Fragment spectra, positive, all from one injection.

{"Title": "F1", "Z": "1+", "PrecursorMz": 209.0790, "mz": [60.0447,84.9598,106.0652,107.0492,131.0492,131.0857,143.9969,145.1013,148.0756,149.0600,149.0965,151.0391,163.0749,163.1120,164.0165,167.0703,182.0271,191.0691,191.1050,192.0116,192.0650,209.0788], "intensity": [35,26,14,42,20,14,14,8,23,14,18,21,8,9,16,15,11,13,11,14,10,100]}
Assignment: Precursor loses H2O to 191.0691. Low-mass fragments fit 107.0492 C7H7O+, 106.0652 C7H8N+, 60.0447 C2H6NO+. Observed at 148 s.

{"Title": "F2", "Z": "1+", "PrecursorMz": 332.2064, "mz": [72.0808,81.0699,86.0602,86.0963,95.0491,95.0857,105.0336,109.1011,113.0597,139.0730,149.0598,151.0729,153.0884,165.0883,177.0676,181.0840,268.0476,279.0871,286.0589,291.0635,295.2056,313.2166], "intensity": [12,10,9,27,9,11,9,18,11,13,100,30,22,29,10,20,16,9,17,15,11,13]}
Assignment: Best ion formula, uncertain: C16H30NO6+. A better scan would help confirm this. Observed at 149 s.

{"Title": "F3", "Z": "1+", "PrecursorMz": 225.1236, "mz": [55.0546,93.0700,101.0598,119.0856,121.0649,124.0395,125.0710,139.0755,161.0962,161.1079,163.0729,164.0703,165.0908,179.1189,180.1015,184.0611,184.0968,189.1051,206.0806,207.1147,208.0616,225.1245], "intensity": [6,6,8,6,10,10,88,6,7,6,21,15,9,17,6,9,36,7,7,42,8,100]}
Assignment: Precursor loses CH2O2 to 179.1189. Best ion formula, uncertain: C11H17N2O3+. Confidence 0.81. Observed at 149 s.

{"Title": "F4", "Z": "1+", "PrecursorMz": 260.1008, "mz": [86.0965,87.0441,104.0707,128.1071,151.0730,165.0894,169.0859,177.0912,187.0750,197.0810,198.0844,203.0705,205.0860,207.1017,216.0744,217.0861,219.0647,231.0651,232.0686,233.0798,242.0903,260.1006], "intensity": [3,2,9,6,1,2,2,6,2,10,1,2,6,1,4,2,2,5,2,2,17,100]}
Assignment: Precursor loses H2O to 242.0903. Low-mass fragments fit 128.1071 C7H14NO+, 104.0707 C4H10NO2+, 86.0965 C5H12N+. Often a marker: 86.0965 (leucine or isoleucine immonium); isomers are possible. Formula candidates: C6H19N3O6P+ 0.15; C11H15N3NaO3+ 0.13. Observed at 150 s.

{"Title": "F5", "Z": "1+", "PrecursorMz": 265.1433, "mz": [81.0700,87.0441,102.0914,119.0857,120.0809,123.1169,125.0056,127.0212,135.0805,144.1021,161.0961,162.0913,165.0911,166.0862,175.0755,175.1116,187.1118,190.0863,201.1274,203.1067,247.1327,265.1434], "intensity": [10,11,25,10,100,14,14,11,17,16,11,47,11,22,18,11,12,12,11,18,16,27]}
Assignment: Precursor loses H2O to 247.1327, CH2O2 + H2O to 201.1274, C6H10O4 to 119.0857. Low-mass fragments fit 135.0805 C9H11O+, 120.0809 C8H10N+, 102.0914 C5H12NO+. Often a marker: 120.0809 (phenylalanine immonium); isomers are possible. Observed at 150 s.

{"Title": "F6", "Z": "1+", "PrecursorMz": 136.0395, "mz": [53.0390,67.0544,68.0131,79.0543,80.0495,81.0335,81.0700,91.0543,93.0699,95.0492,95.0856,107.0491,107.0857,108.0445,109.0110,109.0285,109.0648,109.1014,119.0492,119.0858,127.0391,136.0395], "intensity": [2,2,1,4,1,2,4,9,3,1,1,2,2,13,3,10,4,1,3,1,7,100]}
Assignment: Precursor loses HCN to 109.0285, CO to 108.0445. Ion formula C7H6NO2+; adduct and structure open. Observed at 151 s.

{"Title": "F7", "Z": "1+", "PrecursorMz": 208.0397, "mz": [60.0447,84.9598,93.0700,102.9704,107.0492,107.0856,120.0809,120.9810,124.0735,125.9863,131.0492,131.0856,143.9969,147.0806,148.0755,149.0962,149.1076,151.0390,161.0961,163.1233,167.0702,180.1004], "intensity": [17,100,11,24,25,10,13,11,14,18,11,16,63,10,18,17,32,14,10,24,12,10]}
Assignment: Likely calcium adduct ion: CaC7H10N3O2+. A better scan would help confirm this. Confidence 0.79. Observed at 152 s.

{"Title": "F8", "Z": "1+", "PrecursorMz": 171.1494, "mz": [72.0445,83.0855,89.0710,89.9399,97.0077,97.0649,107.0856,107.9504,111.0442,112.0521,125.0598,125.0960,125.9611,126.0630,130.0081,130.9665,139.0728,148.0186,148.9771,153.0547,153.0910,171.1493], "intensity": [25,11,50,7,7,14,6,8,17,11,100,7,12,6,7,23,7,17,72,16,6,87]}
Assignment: Best ion formula, uncertain: C9H19N2O+. Much of the strong signal is not assigned to this ion. Observed at 153 s.

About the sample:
Source: Alternaria
Instrument: Q Exactive
Study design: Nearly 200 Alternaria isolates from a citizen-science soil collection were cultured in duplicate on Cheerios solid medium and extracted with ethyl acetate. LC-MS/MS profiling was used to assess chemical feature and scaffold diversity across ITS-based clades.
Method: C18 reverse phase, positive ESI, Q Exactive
Extract: ethyl acetate
Material: fungal culture extract
Time: 3 weeks
Study: Chemical and Genetic Fungal Diversity
Keywords: LCMS, ALTERNARIA
Accession: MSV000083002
